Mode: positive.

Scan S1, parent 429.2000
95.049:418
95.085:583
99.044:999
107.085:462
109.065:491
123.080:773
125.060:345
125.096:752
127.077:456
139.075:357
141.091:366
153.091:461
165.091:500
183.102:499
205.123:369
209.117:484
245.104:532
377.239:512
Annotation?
Fragments with one fitting formula: 107.085 C8H11+, 95.085 C7H11+. Retention time: 192 s.

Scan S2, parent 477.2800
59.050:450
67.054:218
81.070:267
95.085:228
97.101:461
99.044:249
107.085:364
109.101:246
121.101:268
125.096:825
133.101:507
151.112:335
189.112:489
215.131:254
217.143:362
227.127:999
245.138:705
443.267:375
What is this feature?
Ion formula probably C27H41O7+. This scan alone may not settle the call. Confidence 0.82. Retention time: 228 s.
Structure candidates, most likely first: CC(OC1OC(C(=O)O)C(O)C(O)C1O)C1CCC2C3CC(O)C4CC(O)CCC4(C)C3CCC12C as [M+H-2H2O]+: 0.13 | CC(=O)C1CCC2C3CCC4CC(OC5OC(C(=O)O)C(O)C(O)C5O)CCC4(C)C3CCC12C as [M+H-H2O]+ (in silico): 0.08 | something else: 0.79
Fragment ions: m/z 59.050 C3H7O+ | m/z 67.054 C5H7+ | m/z 81.070 C6H9+ | m/z 95.085 C7H11+ | m/z 97.101 C7H13+ | m/z 99.044 C5H7O2+ | m/z 107.085 C8H11+ | m/z 109.101 C8H13+ | m/z 133.101 C10H13+ | m/z 151.112 C10H15O+ | m/z 189.112 C9H17O4+ | m/z 217.143 C11H21O4+ | m/z 227.127 C12H19O4+ | m/z 245.138 C12H21O5+

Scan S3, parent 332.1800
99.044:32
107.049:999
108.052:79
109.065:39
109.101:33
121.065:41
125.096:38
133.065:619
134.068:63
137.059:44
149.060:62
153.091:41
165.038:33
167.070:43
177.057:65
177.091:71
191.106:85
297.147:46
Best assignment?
Formula candidates: C14H26N3O6+, score 0.09. Retention time: 195 s.

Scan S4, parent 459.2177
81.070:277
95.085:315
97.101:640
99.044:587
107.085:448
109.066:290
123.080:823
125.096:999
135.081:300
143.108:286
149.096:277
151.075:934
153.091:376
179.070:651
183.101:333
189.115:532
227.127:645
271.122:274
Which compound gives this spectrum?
Ion C22H35O10+, likely [M+H]+ of C22H34O10; structure open. Confidence 0.81. Retention time: 201 s.
Fragment ions: m/z 81.070 C6H9+ | m/z 95.085 C7H11+ | m/z 97.101 C7H13+ | m/z 99.044 C5H7O2+ | m/z 107.085 C8H11+ | m/z 109.066 C7H9O+ | m/z 149.096 C10H13O+ | m/z 151.075 C9H11O2+ | m/z 179.070 C10H11O3+ | m/z 183.101 C10H15O3+ | m/z 227.127 C12H19O4+

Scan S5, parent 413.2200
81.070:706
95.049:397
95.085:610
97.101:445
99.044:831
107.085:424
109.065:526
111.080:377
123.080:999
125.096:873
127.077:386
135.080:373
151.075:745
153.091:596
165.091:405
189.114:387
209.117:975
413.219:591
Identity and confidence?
Fragments with one fitting formula: 107.085 C8H11+, 97.101 C7H13+, 95.085 C7H11+, 81.070 C6H9+. Retention time: 200 s.

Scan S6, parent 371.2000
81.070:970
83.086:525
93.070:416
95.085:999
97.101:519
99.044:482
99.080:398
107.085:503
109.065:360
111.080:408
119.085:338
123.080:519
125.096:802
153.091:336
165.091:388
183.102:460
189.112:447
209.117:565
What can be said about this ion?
Fragments with one fitting formula: 119.085 C9H11+, 107.085 C8H11+, 97.101 C7H13+, 95.085 C7H11+, 93.070 C7H9+, 83.086 C6H11+, 81.070 C6H9+. Formula candidates: C18H31N2O4S+, score 0.14. Retention time: 220 s.

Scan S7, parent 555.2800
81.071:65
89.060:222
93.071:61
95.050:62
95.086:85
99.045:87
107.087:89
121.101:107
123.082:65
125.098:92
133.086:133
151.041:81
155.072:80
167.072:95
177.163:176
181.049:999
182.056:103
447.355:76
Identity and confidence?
Fragments with one fitting formula: 107.087 C8H11+, 99.045 C5H7O2+, 95.086 C7H11+, 95.050 C6H7O+, 93.071 C7H9+, 89.060 C4H9O2+, 81.071 C6H9+. Retention time: 195 s.

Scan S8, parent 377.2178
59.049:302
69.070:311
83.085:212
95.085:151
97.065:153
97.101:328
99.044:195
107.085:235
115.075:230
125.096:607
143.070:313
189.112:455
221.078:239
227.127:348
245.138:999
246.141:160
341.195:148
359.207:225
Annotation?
Ion formula probably C18H33O8+. Retention time: 196 s.
Fragment ions: m/z 59.049 C3H7O+ | m/z 69.070 C5H9+ | m/z 83.085 C6H11+ | m/z 95.085 C7H11+ | m/z 97.065 C6H9O+ | m/z 97.101 C7H13+ | m/z 99.044 C5H7O2+ | m/z 107.085 C8H11+ | m/z 115.075 C6H11O2+ | m/z 143.070 C7H11O3+ | m/z 189.112 C9H17O4+ (C9H16O4 lost) | m/z 227.127 C12H19O4+ (C6H14O4 lost) | m/z 245.138 C12H21O5+ (C6H12O3 lost) | m/z 341.195 C18H29O6+ (2 H2O lost) | m/z 359.207 C18H31O7+ (H2O lost)

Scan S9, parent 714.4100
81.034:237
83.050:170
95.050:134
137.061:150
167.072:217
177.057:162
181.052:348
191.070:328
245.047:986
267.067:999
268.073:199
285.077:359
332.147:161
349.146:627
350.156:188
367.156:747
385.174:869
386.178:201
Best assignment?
Fragments with one fitting formula: 83.050 C5H7O+. Retention time: 226 s.

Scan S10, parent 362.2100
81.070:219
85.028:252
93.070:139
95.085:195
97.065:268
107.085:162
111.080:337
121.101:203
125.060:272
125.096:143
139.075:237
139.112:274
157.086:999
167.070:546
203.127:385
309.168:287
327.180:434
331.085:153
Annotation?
Fragments with one fitting formula: 107.085 C8H11+, 95.085 C7H11+, 93.070 C7H9+, 85.028 C4H5O2+, 81.070 C6H9+. Retention time: 212 s.

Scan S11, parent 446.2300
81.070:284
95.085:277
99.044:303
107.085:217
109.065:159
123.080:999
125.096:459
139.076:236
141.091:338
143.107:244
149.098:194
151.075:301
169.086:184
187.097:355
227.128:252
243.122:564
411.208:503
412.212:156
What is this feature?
Fragments with one fitting formula: 107.085 C8H11+, 95.085 C7H11+, 81.070 C6H9+. Retention time: 205 s.

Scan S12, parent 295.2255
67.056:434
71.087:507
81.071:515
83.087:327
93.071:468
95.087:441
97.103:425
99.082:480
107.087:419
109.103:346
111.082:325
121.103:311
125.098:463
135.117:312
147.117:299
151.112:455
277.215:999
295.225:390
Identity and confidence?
The ion is C18H31O3+. This scan alone may not settle the call. Confidence 0.98. Retention time: 223 s.
Fragment ions: m/z 83.087 C6H11+ | m/z 93.071 C7H9+ | m/z 95.087 C7H11+ | m/z 97.103 C7H13+ (C11H18O3 lost) | m/z 99.082 C6H11O+ (C12H20O2 lost) | m/z 135.117 C10H15+ (C8H16O3 lost) | m/z 147.117 C11H15+ (C7H16O3 lost) | m/z 151.112 C10H15O+ (C8H16O2 lost) | m/z 277.215 C18H29O2+ (H2O lost) | m/z 295.225 C18H31O3+ precursor

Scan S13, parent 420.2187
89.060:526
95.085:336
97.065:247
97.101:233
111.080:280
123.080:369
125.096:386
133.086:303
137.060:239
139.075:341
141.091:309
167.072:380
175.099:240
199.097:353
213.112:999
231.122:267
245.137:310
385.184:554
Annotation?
Losses from the precursor: H2O + NH3 to 385.184. Fragments with one fitting formula: 97.101 C7H13+, 95.085 C7H11+, 89.060 C4H9O2+. Retention time: 191 s.

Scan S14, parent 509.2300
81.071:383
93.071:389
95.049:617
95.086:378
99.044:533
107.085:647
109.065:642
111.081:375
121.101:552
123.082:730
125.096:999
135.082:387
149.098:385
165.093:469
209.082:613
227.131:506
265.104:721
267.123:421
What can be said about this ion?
Fragments with one fitting formula: 111.081 C7H11O+, 107.085 C8H11+, 95.086 C7H11+, 93.071 C7H9+, 81.071 C6H9+. Retention time: 221 s.

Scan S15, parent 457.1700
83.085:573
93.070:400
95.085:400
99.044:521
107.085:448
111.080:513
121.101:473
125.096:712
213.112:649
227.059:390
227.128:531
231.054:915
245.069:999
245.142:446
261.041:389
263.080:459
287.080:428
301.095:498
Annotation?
Fragments with one fitting formula: 107.085 C8H11+, 95.085 C7H11+, 93.070 C7H9+, 83.085 C6H11+. Formula candidates: C22H25N4O7+, score 0.10. Retention time: 222 s.

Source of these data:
Organism or sample type: Homo sapiens
Instrument: Q Exactive
Preparation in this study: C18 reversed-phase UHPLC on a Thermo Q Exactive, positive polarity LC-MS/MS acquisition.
Method: C18 RP-UHPLC, positive mode, Q Exactive
Material: feces
Title: ONR HumanStudy
